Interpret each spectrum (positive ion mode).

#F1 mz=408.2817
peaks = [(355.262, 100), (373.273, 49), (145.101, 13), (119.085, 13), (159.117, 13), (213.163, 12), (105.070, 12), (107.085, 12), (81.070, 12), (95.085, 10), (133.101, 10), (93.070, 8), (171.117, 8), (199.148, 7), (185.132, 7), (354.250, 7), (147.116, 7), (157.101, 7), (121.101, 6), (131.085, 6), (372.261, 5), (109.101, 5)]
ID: The ion is C24H39O5+. What was isolated is the M+1 isotope of that ion. Retention time: 5.8 min.

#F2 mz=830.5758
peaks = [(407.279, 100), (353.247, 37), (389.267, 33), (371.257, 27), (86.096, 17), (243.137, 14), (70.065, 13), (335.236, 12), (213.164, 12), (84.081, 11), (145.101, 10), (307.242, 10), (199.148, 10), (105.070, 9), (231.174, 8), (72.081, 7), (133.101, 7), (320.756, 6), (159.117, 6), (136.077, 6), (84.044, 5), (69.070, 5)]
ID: Tentatively 3-alpha-7-beta-12-keto, CC(CCC(=O)O)C1CCC2C3C(O)CC4CC(O)CCC4(C)C3CC(=O)C12C (C24H38O5, [2M+NH4]+). Likely class: Steroids and steroid derivatives. Another ion of the same compound would help confirm this. Confidence 0.55. Retention time: 5.8 min.
Annotated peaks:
  69.070: C5H9+
  70.065: C4H8N+
  72.081: C4H10N+
  84.044: C4H6NO+
  84.081: C5H10N+
  86.096: C5H12N+
  105.070: C8H9+
  133.101: C10H13+
  145.101: C11H13+
  159.117: C12H15+
  199.148: C15H19+
  213.164: C16H21+
  231.174: C16H23O+
  243.137: C16H19O2+
  307.242: C23H31+
  335.236: C24H31O+
  353.247: C24H33O2+
  371.257: C24H35O3+
  389.267: C24H37O4+
  407.279: C24H39O5+

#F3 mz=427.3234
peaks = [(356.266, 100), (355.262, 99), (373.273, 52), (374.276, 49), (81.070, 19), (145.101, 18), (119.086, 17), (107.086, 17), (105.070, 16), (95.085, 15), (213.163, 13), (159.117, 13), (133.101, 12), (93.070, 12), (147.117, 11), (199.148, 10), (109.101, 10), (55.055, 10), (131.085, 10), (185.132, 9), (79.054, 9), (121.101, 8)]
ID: The ion is C24H44NO5+. Likely class: Steroids and steroid derivatives. What was isolated is the M+1 isotope of that ion. Confidence 0.98. Retention time: 5.9 min.

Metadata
Organism: Mus musculus
MS platform: Q Exactive
Study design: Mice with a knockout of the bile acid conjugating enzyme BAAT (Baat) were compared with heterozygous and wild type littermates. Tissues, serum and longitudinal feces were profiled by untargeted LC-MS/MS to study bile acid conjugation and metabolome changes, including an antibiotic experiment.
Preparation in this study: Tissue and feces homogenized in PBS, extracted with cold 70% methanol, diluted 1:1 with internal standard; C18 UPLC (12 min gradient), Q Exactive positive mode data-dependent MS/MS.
Sample metadata: extract: 70% methanol; material: cecum
Data set: BAAT knockout mouse metabolome
Keywords: Mouse, bile acid, BAAT
Accession: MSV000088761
